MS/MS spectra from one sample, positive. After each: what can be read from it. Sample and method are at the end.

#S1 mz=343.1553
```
[105.0345, 903] [C7H5O+]
[106.0385, 156]
[139.0400, 58] [C7H7O3+]
[163.0261, 43]
[163.0756, 1000] [C10H11O2+ (C10H12O3 lost)]
[164.0831, 106] [C10H12O2+•]
[233.0734, 51]
```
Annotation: Tentatively Di(propylene glycol) dibenzoate, CC(COCC(C)OC(=O)c1ccccc1)OC(=O)c1ccccc1 or a related isomer (C20H22O5, [M+H]+). This scan alone may not settle the call. (p = 0.61). It comes off at 1.5 min.
Possible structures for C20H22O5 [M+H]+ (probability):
- Di(propylene glycol) dibenzoate, CC(COCC(C)OC(=O)c1ccccc1)OC(=O)c1ccccc1: 25%
- 2-(2-benzoyloxypropoxy)propyl benzoate, CC(COC(=O)c1ccccc1)OCC(C)OC(=O)c1ccccc1: 15%
- 3-(3-benzoyloxypropoxy)propyl benzoate, O=C(OCCCOCCCOC(=O)c1ccccc1)c1ccccc1: 7%
- 3-(2-benzoyloxypropoxy)propyl benzoate, CC(COCCCOC(=O)c1ccccc1)OC(=O)c1ccccc1: 3%
- not listed: 50%

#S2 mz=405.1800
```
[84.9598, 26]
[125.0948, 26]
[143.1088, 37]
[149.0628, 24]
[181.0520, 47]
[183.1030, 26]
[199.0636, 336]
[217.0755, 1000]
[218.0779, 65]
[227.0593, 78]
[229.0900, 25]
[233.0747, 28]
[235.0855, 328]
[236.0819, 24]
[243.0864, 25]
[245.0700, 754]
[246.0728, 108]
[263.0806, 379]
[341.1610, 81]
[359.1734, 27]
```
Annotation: Ranked ion formulas (unconfirmed): C16H29N4O6S+ (score 0.30, explains 90%). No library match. It comes off at 1.0 min.

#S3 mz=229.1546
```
[69.0723, 39]
[70.0663, 115]
[86.0978, 230]
[95.0499, 37]
[105.0344, 479] [C7H5O+ (C4H16N2O2 lost)]
[106.0357, 59]
[113.9633, 47]
[114.0920, 1000] [C6H12NO+ (C5H9NO2 lost)]
[115.0963, 47]
[116.0710, 270] [C5H10NO2+ (C6H11NO lost)]
[117.0748, 65]
[118.9423, 66]
[133.1042, 46]
[149.0590, 190]
[150.0628, 39]
[215.0219, 39]
```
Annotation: Likely formula C11H20N2O3 ([M+H]+, ion C11H21N2O3+). This scan alone may not settle the call. (p = 0.90). It comes off at 1.2 min.
Possible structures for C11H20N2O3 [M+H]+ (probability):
- H-Ile-Pro-OH, CCC(C)C(N)C(=O)N1CCCC1C(=O)O: 10%
- Leucylproline, CC(C)CC(N)C(=O)N1CCCC1C(=O)O: 5%
- not listed: 85%

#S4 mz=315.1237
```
[85.0662, 25]
[99.0461, 26]
[105.0340, 395] [C7H5O+]
[106.0357, 28]
[115.0383, 39]
[149.0602, 1000] [C9H9O2+ (C9H10O3 lost)]
[150.0622, 77]
[159.0657, 109] [C7H11O4+ (C11H8O lost)]
[176.0915, 42]
[216.1236, 187]
[217.1276, 23]
```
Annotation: Tentatively Diethylene glycol dibenzoate, O=C(OCCOCCOC(=O)c1ccccc1)c1ccccc1 (C18H18O5, [M+H]+). (p = 0.54). It comes off at 1.4 min.
Possible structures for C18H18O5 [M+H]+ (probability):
- Diethylene glycol dibenzoate, O=C(OCCOCCOC(=O)c1ccccc1)c1ccccc1: 54%
- not listed: 46%

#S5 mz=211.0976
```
[77.0401, 83]
[84.9617, 48]
[95.0505, 106]
[105.0341, 1000] [C7H5O+ benzoyl]
[106.0376, 62]
[149.0347, 41]
[149.0607, 540] [C9H9O2+ (*CCOC(=O)c1ccccc1)]
[150.0614, 35]
```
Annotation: [M+H]+ of C11H14O4, probably 2-(2-Hydroxyethoxy)ethyl benzoate, O=C(OCCOCCO)c1ccccc1. (p = 0.75). It comes off at 1.3 min.
Possible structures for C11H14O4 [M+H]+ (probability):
- 2-(2-Hydroxyethoxy)ethyl benzoate, O=C(OCCOCCO)c1ccccc1: 75%
- not listed: 25%

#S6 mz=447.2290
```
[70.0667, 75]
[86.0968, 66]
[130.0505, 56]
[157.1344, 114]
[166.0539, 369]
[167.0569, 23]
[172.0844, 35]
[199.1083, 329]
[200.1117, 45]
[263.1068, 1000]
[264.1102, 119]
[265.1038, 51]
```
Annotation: Likely magnesium adduct ion: MgC15H36N4O8Na+. (p = 0.65). It comes off at 1.5 min.

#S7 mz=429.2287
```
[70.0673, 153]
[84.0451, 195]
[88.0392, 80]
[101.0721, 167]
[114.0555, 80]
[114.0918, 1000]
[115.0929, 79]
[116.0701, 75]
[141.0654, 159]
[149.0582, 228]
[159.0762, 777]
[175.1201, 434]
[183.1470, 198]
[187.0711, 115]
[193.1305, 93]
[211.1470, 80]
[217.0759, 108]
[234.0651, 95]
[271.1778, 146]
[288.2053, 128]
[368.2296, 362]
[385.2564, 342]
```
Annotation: Low-mass fragments fit 159.0762 C6H11N2O3+, 141.0654 C6H9N2O2+, 116.0701 C5H10NO2+, 114.0918 C6H12NO+, 114.0555 C5H8NO2+, 88.0392 C3H6NO2+, 84.0451 C4H6NO+. Often a marker: 84.0451 (glutamate or glutamine fragment); isomers are possible. Formula: undetermined. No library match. It comes off at 1.1 min.

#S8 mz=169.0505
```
[68.9991, 132]
[81.0358, 37]
[85.0309, 28]
[96.0221, 31]
[97.0297, 26]
[109.0307, 42]
[111.0085, 1000] [C5H3O3+ (C3H6O lost)]
[111.0453, 26]
[112.0091, 46]
[124.0173, 64]
[126.0312, 379] [C6H6O3+•]
[127.0394, 31]
[141.0554, 397] [C7H9O3+ (CO lost)]
[142.0556, 25]
[151.0391, 25]
```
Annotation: Tentatively 2,6-Dimethoxyquinone, COC1=CC(=O)C=C(OC)C1=O (C8H8O4, [M+H]+). Class: Organooxygen compounds. (p = 0.60). It comes off at 1.8 min.
Possible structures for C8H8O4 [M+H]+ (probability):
- 2,6-Dimethoxyquinone, COC1=CC(=O)C=C(OC)C1=O: 60%
- 2,5-Dimethoxy-1,4-benzoquinone, COC1=CC(=O)C(OC)=CC1=O: 14%
- 4,5-dimethoxycyclohexa-3,5-diene-1,2-dione, COC1=CC(=O)C(=O)C=C1OC: 5%
- 3,5-dimethoxycyclohexa-3,5-diene-1,2-dione, COC1=CC(=O)C(=O)C(OC)=C1: 4%
- not listed: 17%

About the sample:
Sample origin: Homo sapiens
Instrument: maXis
Preparation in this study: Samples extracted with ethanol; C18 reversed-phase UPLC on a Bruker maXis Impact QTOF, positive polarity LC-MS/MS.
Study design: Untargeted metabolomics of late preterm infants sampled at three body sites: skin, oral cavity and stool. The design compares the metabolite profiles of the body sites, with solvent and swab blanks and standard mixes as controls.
Material: oral cavity swab
Method: C18 RP-UPLC maXis Impact positive mode
Clinical group: healthy late preterm infant
Accession: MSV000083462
